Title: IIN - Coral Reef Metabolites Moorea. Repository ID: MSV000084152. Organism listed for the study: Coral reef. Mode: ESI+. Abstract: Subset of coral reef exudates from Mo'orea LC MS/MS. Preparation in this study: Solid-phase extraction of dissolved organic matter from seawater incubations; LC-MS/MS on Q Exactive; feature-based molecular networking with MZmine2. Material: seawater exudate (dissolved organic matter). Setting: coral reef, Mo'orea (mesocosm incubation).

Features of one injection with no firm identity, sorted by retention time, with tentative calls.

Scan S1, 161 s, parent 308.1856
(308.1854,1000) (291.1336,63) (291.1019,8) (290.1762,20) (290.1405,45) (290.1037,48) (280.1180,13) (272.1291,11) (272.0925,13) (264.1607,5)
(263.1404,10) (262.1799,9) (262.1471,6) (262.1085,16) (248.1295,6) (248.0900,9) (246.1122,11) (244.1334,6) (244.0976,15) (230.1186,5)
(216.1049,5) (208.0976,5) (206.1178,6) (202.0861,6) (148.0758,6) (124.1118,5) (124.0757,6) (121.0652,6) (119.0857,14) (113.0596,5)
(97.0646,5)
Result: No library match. No formula scored well. Losses from the precursor: CH2O2 to 262.1799. Small ions: 124.1118 C8H14N+, 124.0757 C7H10NO+, 121.0652 C8H9O+, 119.0857 C9H11+, 113.0596 C6H9O2+, 97.0646 C6H9O+.

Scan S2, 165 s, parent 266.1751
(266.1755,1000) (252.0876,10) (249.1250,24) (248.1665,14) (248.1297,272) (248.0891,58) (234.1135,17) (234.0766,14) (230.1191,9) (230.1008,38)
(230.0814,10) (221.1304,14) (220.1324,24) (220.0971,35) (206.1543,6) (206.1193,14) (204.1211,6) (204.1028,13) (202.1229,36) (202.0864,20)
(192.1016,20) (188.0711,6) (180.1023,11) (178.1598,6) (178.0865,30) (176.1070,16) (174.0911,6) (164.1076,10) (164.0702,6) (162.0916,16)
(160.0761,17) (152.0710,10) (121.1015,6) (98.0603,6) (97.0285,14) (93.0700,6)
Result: Ion formula probably C15H24NO3+.

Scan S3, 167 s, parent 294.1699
(294.1700,1000) [precursor] (277.1190,19) (277.0840,9) (276.1957,9) (276.1598,64) [C16H22NO3+ (H2O lost)] (276.1236,83) (276.0878,17) (276.0507,10) (262.0339,23) (258.1494,9) [C16H20NO2+ (2 H2O lost)]
(258.1120,21) (250.1808,13) [C15H24NO2+ (CO2 lost)] (248.1658,30) [C15H22NO2+ (CH2O2 lost)] (248.1281,12) [C14H18NO3+ (C2H6O lost)] (234.1499,10) [C14H20NO2+ (C2H4O2 lost)] (232.1338,14) [C14H18NO2+ (C2H6O2 lost)] (230.1544,33) [C15H20NO+ (CH2O2 + H2O lost)] (230.1180,13) [C14H16NO2+ (C2H8O2 lost)] (216.1022,11) [C13H14NO2+ (C3H10O2 lost)] (204.1023,10) [C12H14NO2+ (C4H10O2 lost)]
(202.1224,8) [C13H16NO+ (C3H8O3 lost)] (202.0877,9) (196.1324,7) (179.1068,33) [C11H15O2+] (165.0908,11) [C10H13O2+] (161.0964,9) [C11H13O+] (124.0759,5) [C7H10NO+] (110.0601,9) [C6H8NO+] (107.0854,10) [C8H11+] (96.0808,32) [C6H10N+]
(95.0491,8) [C6H7O+] (93.0699,5) [C7H9+]
Result: The ion is C16H24NO4+.

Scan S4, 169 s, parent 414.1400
(414.1349,196) (397.1591,176) (397.1108,788) (396.1256,448) (379.1477,692) (379.0988,1000) (378.1198,368) [C18H20NO8+ (2 H2O lost)] (361.1289,529) (361.0905,625) (351.1075,547) [C17H19O8+ (CH5NO2 lost)]
(350.1262,270) (343.1186,248) (343.0814,231) [C18H15O7+ (H9NO3 lost)] (336.1091,242) [C16H18NO7+ (C2H6O3 lost)] (333.1345,414) (333.0977,674) [C17H17O7+ (CH7NO3 lost)] (315.1227,447) (315.0865,307) [C17H15O6+ (CH9NO4 lost)] (305.1031,287) [C16H17O6+] (297.1114,252)
(287.1271,227) [C17H19O4+] (287.0920,398) [C16H15O5+] (273.0765,206) [C15H13O5+] (271.0956,222) [C16H15O4+] (269.1156,214) (269.0804,230) [C16H13O4+] (259.0974,180) [C15H15O4+] (245.0810,166) [C14H13O4+] (243.1022,253) [C15H15O3+] (229.0865,191) [C14H13O3+]
(215.1071,227) [C14H15O2+] (173.0965,188) [C12H13O+] (159.0807,216) [C11H11O+] (125.0600,185) [C7H9O2+] (111.0443,179) [C6H7O2+] (85.0286,189) [C4H5O2+]
Result: The ion is C18H24NO10+.

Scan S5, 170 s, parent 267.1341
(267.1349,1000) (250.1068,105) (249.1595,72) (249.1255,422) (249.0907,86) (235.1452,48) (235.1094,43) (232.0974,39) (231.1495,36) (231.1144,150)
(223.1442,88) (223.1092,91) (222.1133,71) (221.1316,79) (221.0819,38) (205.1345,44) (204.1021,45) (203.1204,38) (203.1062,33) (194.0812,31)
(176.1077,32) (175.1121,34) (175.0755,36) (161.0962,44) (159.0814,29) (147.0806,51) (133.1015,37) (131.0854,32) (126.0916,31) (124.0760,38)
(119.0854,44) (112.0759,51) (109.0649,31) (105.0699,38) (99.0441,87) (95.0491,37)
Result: Likely formula C13H18N2O4 ([M+H]+, ion C13H19N2O4+).

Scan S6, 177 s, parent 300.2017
(283.1755,569) [C12H27O7+ (NH3 lost)] (283.1198,115) (282.1708,77) (282.1352,109) (282.0975,260) (268.0820,86) (265.1075,100) (264.1231,83) (264.0872,85) (254.1034,144)
(247.0964,70) (240.1599,339) (240.0873,89) (237.1130,56) (236.1290,56) (236.0920,125) (222.0760,95) (219.1022,67) (218.0822,63) (208.0959,94)
(195.1229,59) [C8H19O5+] (194.0812,91) (191.0705,53) (182.0816,70) (177.1125,234) (177.0917,60) (166.0870,61) (151.0758,64) [C9H11O2+] (150.0917,71) [C9H12NO+] (136.0760,58)
(133.0861,734) [C6H13O3+] (119.0859,53) [C9H11+] (117.0549,119) [C5H9O3+] (110.0601,53) (89.0599,1000) [C4H9O2+] (87.0441,61) [C4H7O2+]
Result: Ion formula probably C12H30NO7+. Another ion of the same compound would help confirm this.

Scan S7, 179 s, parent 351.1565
(351.1559,1000) [precursor] (334.1318,62) (333.1858,66) (333.1444,306) [C17H21N2O5+ (H2O lost)] (333.1041,88) (319.1291,124) [C16H19N2O5+ (CH4O lost)] (315.1318,69) (310.1283,26) [C15H20NO6+ (C2H3N lost)] (307.1657,27) [C16H23N2O4+ (CO2 lost)] (305.1474,59)
(305.1086,33) (301.1161,47) (291.1332,51) [C15H19N2O4+ (C2H4O2 lost)] (289.1548,50) [C16H21N2O3+ (CH2O3 lost)] (288.1227,27) [C16H18NO4+ (CH5NO2 lost)] (287.1306,43) (287.1001,45) (273.1223,34) (241.1228,28) [C16H17O2+] (231.1024,32) [C14H15O3+]
(201.0912,29) [C13H13O2+] (199.1118,31) [C14H15O+] (189.0916,27) [C12H13O2+] (173.0967,34) [C12H13O+] (159.0808,37) [C11H11O+] (157.1013,28) [C12H13+] (152.0709,28) [C8H10NO2+] (135.0808,27) [C9H11O+] (123.0807,28) [C8H11O+] (121.0649,26) [C8H9O+]
(119.0858,28) [C9H11+] (109.0647,35) [C7H9O+] (99.0442,27) [C5H7O2+] (97.0649,30) [C6H9O+] (95.0492,35) [C6H7O+] (83.0493,34) [C5H7O+]
Result: Ion formula probably C17H23N2O6+.

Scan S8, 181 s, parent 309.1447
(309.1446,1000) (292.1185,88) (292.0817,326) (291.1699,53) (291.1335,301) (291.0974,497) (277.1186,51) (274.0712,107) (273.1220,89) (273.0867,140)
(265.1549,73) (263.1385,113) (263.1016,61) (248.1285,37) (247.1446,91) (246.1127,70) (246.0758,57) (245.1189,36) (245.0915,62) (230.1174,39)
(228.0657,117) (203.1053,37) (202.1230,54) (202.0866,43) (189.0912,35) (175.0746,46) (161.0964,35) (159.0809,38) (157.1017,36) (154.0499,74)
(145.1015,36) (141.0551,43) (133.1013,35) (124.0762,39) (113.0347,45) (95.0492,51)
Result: The ion is C15H21N2O5+. A better scan would help confirm this.

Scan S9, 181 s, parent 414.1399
(397.1529,430) (397.1150,685) [C18H21O10+ (NH3 lost)] (396.1229,310) (379.1468,857) (379.0969,1000) (378.1232,260) (361.1315,644) (361.0897,725) (351.1086,650) [C17H19O8+ (CH5NO2 lost)] (350.1255,251)
(343.1186,363) (333.1339,681) (333.0967,820) [C17H17O7+ (CH7NO3 lost)] (315.1227,616) (315.0865,369) [C17H15O6+ (CH9NO4 lost)] (305.1025,315) [C16H17O6+] (297.1119,282) (289.1068,231) [C16H17O5+] (287.1234,307) (287.0907,297) [C16H15O5+]
(271.0963,258) [C16H15O4+] (261.1129,228) [C15H17O4+] (259.0970,262) [C15H15O4+] (243.1013,307) [C15H15O3+] (227.1073,263) [C15H15O2+] (215.1071,258) [C14H15O2+] (185.0962,232) [C13H13O+] (173.0966,277) [C12H13O+] (173.0811,351) [C8H13O4+] (169.0498,283) [C8H9O4+]
(155.0342,291) [C7H7O4+] (136.0620,314) (111.0442,499) [C6H7O2+] (101.0599,242) [C5H9O2+] (99.0443,329) [C5H7O2+] (97.0288,454) [C5H5O2+]
Result: Likely formula C18H20O10 ([M+NH4]+, ion C18H24NO10+).

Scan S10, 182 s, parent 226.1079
(226.1077,1000) [precursor] (209.0807,112) [C11H13O4+ (NH3 lost)] (208.1697,54) (208.1335,91) (208.0971,953) [C11H14NO3+ (H2O lost)] (208.0613,60) (194.1545,104) (194.0813,51) [C10H12NO3+ (CH4O lost)] (194.0455,114) (190.0869,20)
(190.0502,20) (182.0803,90) (180.1383,21) (180.1021,142) [C10H14NO2+ (CH2O2 lost)] (180.0851,39) (168.1019,50) [C9H14NO2+ (C2H2O2 lost)] (166.1225,31) (166.0869,111) [C9H12NO2+ (C2H4O2 lost)] (165.0549,41) [C9H9O3+ (C2H7NO lost)] (163.0753,37)
(162.0917,44) [C10H12NO+ (CH2O2 + H2O lost)] (153.1389,251) (152.1434,39) (152.1067,43) [C9H14NO+ (C2H2O3 lost)] (152.0700,33) (139.0752,33) (138.0914,71) [C8H12NO+ (C3H4O3 lost)] (137.0599,792) [C8H9O2+ (C3H7NO2 lost)] (127.0866,195) (124.0757,48) [C7H10NO+]
(117.1022,57) (110.0605,40) [C6H8NO+] (109.0650,74) [C7H9O+] (98.0599,20) (91.0544,33) (81.0701,58) [C6H9+]
Result: Likely formula C11H15NO4 ([M+H]+, ion C11H16NO4+).

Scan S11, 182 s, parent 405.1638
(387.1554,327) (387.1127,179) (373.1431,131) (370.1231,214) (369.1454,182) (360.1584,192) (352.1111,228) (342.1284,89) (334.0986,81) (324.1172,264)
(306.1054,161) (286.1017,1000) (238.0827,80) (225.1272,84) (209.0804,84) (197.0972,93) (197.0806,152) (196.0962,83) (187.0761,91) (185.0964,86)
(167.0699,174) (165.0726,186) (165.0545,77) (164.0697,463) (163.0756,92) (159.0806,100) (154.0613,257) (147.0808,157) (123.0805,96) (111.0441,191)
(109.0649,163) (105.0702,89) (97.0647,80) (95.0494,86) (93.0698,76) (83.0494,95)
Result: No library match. No formula scored well. Small ions: 154.0613 C6H8N3O2+, 123.0805 C8H11O+, 111.0441 C6H7O2+, 109.0649 C7H9O+, 105.0702 C8H9+, 97.0647 C6H9O+, 95.0494 C6H7O+, 93.0698 C7H9+, 83.0494 C5H7O+.

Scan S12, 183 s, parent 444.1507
(427.1176,520) (409.1541,291) (409.1088,1000) (391.1469,528) [C16H25NO10+•] (391.0958,597) (381.1180,472) [C18H21O9+ (CH5NO2 lost)] (373.1314,437) (373.0909,247) [C19H17O8+ (H9NO3 lost)] (363.1454,265) (363.1083,764) [C18H19O8+ (CH7NO3 lost)]
(349.0931,224) [C17H17O8+ (C2H9NO3 lost)] (345.1339,321) (345.0976,575) [C18H17O7+ (CH9NO4 lost)] (335.1126,232) [C17H19O7+] (331.0804,209) [C17H15O7+] (327.1233,243) (327.0865,305) [C18H15O6+] (317.1032,445) [C17H17O6+] (303.0872,201) [C16H15O6+] (301.1078,237) [C17H17O5+]
(299.1270,253) [C18H19O4+] (299.0915,273) [C17H15O5+] (289.1082,278) [C16H17O5+] (285.1117,200) [C17H17O4+] (273.1129,182) [C16H17O4+] (271.0969,282) [C16H15O4+] (257.0808,203) (243.1030,196) (229.0854,191) [C14H13O3+] (227.1071,191) [C15H15O2+]
(201.0916,229) [C13H13O2+] (173.0967,222) [C12H13O+] (141.0549,187) [C7H9O3+] (111.0442,319) [C6H7O2+] (99.0443,311) [C5H7O2+] (97.0286,193) [C5H5O2+]
Result: The ion is C19H26NO11+.

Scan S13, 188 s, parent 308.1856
(308.1856,1000) [precursor] (291.1333,20) (290.2114,8) (290.1755,31) [C17H24NO3+ (H2O lost)] (290.1404,33) (290.1033,40) (276.1241,7) (276.0871,7) (272.1289,10) (272.0930,12)
(264.1960,17) [C16H26NO2+ (CO2 lost)] (263.1410,8) (262.1811,8) [C16H24NO2+ (CH2O2 lost)] (262.1459,8) (262.1086,11) (246.1128,11) [C14H16NO3+ (C3H10O lost)] (244.1336,7) [C15H18NO2+ (C2H8O2 lost)] (244.0972,15) (234.1137,7) [C13H16NO3+ (C4H10O lost)] (230.1187,8) [C14H16NO2+ (C3H10O2 lost)]
(230.0808,7) (227.0915,11) (220.1329,8) [C13H18NO2+ (C4H8O2 lost)] (216.1025,8) (209.0815,7) [C11H13O4+ (C6H13N lost)] (208.1340,20) [C12H18NO2+] (188.1075,7) [C12H14NO+] (181.0865,7) [C10H13O3+] (178.1594,18) [C12H20N+] (174.0916,10) [C11H12NO+]
(154.0863,9) [C8H12NO2+] (152.1072,8) [C9H14NO+] (145.1009,7) [C11H13+] (138.1276,18) [C9H16N+] (136.0762,7) [C8H10NO+] (126.0916,11) [C7H12NO+]
Result: Ion formula probably C17H26NO4+.

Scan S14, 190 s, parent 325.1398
(325.1409,1000) [precursor] (308.1107,249) (307.1661,265) (307.1289,626) [C15H19N2O5+ (H2O lost)] (293.1503,96) (293.1149,175) (290.1018,135) [C15H16NO5+ (H2O + NH3 lost)] (289.1151,170) (280.1184,135) [C14H18NO5+ (CH3NO lost)] (279.1338,219) [C14H19N2O4+ (CH2O2 lost)]
(265.1201,108) (263.1382,89) [C14H19N2O3+ (CH2O3 lost)] (262.1079,164) [C14H16NO4+ (CH5NO2 lost)] (261.1176,166) (250.1066,122) [C13H16NO4+ (C2H5NO2 lost)] (244.0978,87) [C14H14NO3+ (CH7NO3 lost)] (243.1006,138) (234.1134,125) [C13H16NO3+ (C2H5NO3 lost)] (219.1027,92) [C13H15O3+] (218.1181,132) [C13H16NO2+]
(215.1070,135) [C14H15O2+] (201.0908,141) [C13H13O2+] (199.1120,102) [C14H15O+] (191.1067,127) [C12H15O2+] (189.0904,95) [C12H13O2+] (187.0761,93) [C12H11O2+] (175.1116,118) [C12H15O+] (173.0964,133) [C12H13O+] (171.1178,89) [C13H15+] (159.0807,110) [C11H11O+]
(145.1010,144) [C11H13+] (143.0861,95) [C11H11+] (139.1313,113) (138.1278,129) [C9H16N+] (124.0756,121) [C7H10NO+] (119.0857,122) [C9H11+]
Result: Ion formula probably C15H21N2O6+. A better scan would help confirm this.

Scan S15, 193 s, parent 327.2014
(327.1995,122) [precursor] (310.1282,35) (309.1447,23) (292.1193,23) (177.1124,100) [C8H17O4+] (133.0860,565) [C6H13O3+] (89.0598,1000) [C4H9O2+] (87.0442,33)
Result: Tentatively heptaethylene glycol, OCCOCCOCCOCCOCCOCCOCCO or a related isomer (C14H30O8, [M+H]+).
Chance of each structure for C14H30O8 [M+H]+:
heptaethylene glycol, OCCOCCOCCOCCOCCOCCOCCO, p=14%
something else, p=86%

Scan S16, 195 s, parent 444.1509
(427.1639,221) (427.1140,360) (409.1519,584) (409.1064,1000) (391.1459,886) (391.0936,779) (381.1160,585) (373.1304,518) (373.0911,247) [C19H17O8+ (H9NO3 lost)] (363.1450,347)
(363.1078,810) [C18H19O8+ (CH7NO3 lost)] (349.1297,200) [C18H21O7+ (CH5NO4 lost)] (349.0924,214) [C17H17O8+ (C2H9NO3 lost)] (345.1341,560) (345.0967,485) [C18H17O7+ (CH9NO4 lost)] (335.1128,264) [C17H19O7+] (327.1225,374) (317.1391,244) [C18H21O5+] (317.1026,514) [C17H17O6+] (303.0866,234) [C16H15O6+]
(301.1064,284) [C17H17O5+] (299.1281,326) [C18H19O4+] (299.0912,271) [C17H15O5+] (285.1121,249) [C17H17O4+] (275.0916,193) [C15H15O5+] (271.0966,251) [C16H15O4+] (255.1019,205) [C16H15O3+] (247.0965,235) [C14H15O4+] (231.1020,208) [C14H15O3+] (229.0868,208) [C14H13O3+]
(227.1071,282) [C15H15O2+] (213.0917,204) [C14H13O2+] (199.0753,234) [C13H11O2+] (141.0549,192) [C7H9O3+] (135.0802,195) [C9H11O+] (111.0441,366) [C6H7O2+]
Result: Likely formula C19H22O11 ([M+NH4]+, ion C19H26NO11+).
